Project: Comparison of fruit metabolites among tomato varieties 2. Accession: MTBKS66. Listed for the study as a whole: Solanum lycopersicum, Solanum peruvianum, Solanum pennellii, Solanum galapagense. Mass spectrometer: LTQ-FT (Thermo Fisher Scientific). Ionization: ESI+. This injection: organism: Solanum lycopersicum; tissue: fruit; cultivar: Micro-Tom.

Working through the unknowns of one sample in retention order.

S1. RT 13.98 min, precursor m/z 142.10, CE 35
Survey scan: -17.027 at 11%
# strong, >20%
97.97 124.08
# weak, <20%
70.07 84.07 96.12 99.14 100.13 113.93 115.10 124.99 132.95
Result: Ion formula probably C6H12N3O+. This scan alone may not settle the call.

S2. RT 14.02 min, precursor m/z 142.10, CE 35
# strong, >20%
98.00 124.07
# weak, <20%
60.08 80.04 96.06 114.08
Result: Ion formula probably C6H12N3O+. This scan alone may not settle the call.

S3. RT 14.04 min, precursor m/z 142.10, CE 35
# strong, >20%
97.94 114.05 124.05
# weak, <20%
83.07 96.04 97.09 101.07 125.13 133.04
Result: Ion formula probably C6H12N3O+. This scan alone may not settle the call.
